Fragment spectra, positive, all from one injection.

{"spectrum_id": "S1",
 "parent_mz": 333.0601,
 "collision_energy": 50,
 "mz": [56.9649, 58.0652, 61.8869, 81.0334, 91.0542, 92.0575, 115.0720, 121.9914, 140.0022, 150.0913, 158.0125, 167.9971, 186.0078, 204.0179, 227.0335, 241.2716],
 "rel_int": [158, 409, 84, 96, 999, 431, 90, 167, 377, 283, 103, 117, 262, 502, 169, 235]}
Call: Losses from the precursor: C5H7NO3 to 204.0179. Fragments with one fitting formula: 91.0542 C7H7+, 81.0334 C5H5O+, 58.0652 C3H8N+. Formula: undetermined. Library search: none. The spectrum may be mixed. Elutes at 11.0 min.

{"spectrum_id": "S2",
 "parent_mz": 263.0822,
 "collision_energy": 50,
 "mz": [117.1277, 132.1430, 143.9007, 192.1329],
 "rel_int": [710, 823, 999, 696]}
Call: Composition C8H20KN2O3S+; not identified further. This ion alone may not settle the call. Some main peaks are unassigned, so the spectrum may be mixed. Elutes at 11.0 min.

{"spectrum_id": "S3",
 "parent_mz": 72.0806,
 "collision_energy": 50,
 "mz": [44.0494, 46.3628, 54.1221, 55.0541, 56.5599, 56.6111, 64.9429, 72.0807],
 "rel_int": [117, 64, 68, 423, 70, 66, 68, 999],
 "assignment": ["C2H6N+ (loss of C2H4)", "", "", "C4H7+ (loss of NH3)", "", "", "", "precursor"]}
Call: C4H10N+; most likely C4H9N as [M+H]+. No structure assigned. Estimated probability 0.85. Elutes at 11.0 min.
Ranked candidates for C4H9N [M+H]+: Pyrrolidine, C1CCNC1, p=0.18; none of these, p=0.82

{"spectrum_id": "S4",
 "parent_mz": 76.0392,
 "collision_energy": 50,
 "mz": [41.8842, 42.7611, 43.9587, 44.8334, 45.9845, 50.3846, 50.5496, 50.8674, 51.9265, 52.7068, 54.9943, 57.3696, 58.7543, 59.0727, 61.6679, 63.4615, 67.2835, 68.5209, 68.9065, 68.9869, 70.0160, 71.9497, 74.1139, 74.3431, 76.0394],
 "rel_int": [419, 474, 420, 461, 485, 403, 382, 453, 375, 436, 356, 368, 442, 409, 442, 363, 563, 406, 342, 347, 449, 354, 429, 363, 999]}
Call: Ion formula probably C2H6NO2+. Some main peaks are unassigned, so the spectrum may be mixed. Elutes at 11.0 min.

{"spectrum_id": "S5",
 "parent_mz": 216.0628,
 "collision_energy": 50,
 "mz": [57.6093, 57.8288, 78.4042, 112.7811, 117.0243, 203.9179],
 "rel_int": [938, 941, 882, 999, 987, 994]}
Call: Ion formula probably C5H15NO6P+. A better scan would help confirm this. Some main peaks are unassigned, so the spectrum may be mixed. Elutes at 11.0 min.

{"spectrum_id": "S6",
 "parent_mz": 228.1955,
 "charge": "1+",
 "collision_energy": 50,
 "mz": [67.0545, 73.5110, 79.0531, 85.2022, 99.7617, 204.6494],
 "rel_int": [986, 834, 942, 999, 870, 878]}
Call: Composition C13H26NO2+; not identified further. A better scan would help confirm this. Elutes at 11.0 min.

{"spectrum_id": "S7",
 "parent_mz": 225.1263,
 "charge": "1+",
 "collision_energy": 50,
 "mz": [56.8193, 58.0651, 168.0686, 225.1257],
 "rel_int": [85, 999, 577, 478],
 "assignment": ["", "C3H8N+", "C5H14NO3S+ (loss of C3H7N)", "precursor"]}
Call: Composition C8H21N2O3S+; not identified further. Likely class: Organic sulfonic acids and derivatives. Estimated probability 1.00. Elutes at 11.0 min.
Ranked candidates for C8H21N2O3S [M]+: 3-aminopropyl-dimethyl-(3-sulfopropyl)azanium, C[N+](C)(CCCN)CCCS(=O)(=O)O, p=0.30; none of these, p=0.70

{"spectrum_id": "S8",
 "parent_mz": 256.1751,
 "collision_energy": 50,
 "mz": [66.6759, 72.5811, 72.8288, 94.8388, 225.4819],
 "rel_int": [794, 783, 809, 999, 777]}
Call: Ion formula probably C10H26NO6+. This ion alone may not settle the call. Some main peaks are unassigned, so the spectrum may be mixed. Elutes at 11.0 min.

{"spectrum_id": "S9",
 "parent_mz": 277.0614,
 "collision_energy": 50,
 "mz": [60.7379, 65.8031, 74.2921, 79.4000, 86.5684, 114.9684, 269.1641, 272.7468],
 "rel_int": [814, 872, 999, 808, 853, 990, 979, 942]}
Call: Composition C8H18KN2O4S+; not identified further. This ion alone may not settle the call. Some main peaks are unassigned, so the spectrum may be mixed. Elutes at 11.0 min.

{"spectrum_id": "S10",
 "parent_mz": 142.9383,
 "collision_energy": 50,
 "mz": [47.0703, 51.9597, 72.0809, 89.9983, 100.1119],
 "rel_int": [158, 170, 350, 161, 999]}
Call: Formula: undetermined. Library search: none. Elutes at 11.0 min.

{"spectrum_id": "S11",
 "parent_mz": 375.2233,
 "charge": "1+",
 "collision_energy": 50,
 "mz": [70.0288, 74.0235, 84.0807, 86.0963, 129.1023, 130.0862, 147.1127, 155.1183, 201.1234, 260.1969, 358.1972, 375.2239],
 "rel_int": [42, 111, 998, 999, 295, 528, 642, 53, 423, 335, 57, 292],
 "assignment": ["C3H4NO+", "C2H4NO2+", "C5H10N+", "C5H12N+", "C6H13N2O+", "C6H12NO2+", "C6H15N2O2+", "C8H15N2O+", "C9H17N2O3+", "C12H26N3O3+", "C16H28N3O6+ (loss of NH3)", "precursor"]}
Call: Tentatively aspartylisoleucyllysine, CCC(C)C(NC(=O)C(N)CC(=O)O)C(=O)NC(CCCCN)C(=O)O or a related isomer (C16H30N4O6, [M+H]+). Estimated probability 0.52. Elutes at 11.0 min.
Ranked candidates for C16H30N4O6 [M+H]+: aspartylleucyllysine, CC(C)CC(NC(=O)C(N)CC(=O)O)C(=O)NC(CCCCN)C(=O)O, p=0.10; aspartylisoleucyllysine, CCC(C)C(NC(=O)C(N)CC(=O)O)C(=O)NC(CCCCN)C(=O)O, p=0.09; none of these, p=0.81

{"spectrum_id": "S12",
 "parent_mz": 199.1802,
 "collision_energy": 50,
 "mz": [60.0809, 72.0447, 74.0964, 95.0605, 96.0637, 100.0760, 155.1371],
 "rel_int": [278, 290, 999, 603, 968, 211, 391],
 "assignment": ["C3H10N+", "C3H6NO+", "C4H12N+", "C5H7N2+", "", "C5H10NO+ (loss of C6H13N)", ""]}
Call: C11H23N2O+; most likely C11H22N2O as [M+H]+. No structure assigned. Estimated probability 0.85. The spectrum may be mixed. Elutes at 11.0 min.

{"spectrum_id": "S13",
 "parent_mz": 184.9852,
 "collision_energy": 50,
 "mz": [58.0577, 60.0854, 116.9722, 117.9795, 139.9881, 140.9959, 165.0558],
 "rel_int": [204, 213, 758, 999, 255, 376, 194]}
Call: Likely inorganic or metal-containing ion. Estimated probability 0.80. Elutes at 11.1 min.

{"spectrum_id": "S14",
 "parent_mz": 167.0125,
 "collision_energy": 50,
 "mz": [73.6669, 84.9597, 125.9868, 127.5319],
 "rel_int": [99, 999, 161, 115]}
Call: Likely inorganic or metal-containing ion. A better scan would help confirm this. Estimated probability 0.78. Elutes at 11.1 min.

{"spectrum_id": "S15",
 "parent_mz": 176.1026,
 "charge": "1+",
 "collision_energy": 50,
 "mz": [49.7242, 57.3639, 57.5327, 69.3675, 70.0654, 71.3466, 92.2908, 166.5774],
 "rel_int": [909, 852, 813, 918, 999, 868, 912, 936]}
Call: Composition C6H14N3O3+; not identified further. A better scan would help confirm this. Some main peaks are unassigned, so the spectrum may be mixed. Elutes at 11.1 min.

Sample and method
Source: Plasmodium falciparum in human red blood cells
Mass spectrometer: Thermo Orbitrap Exploris 240
Run details: time: 8 h; health: infected; dose: 41 µM; material: red blood cells; strain: PfD7-GFP; chromatography: HILIC; Atlantis Premier BEH Z-HILIC (100 x 2.1mm, 1.7um)
Dataset: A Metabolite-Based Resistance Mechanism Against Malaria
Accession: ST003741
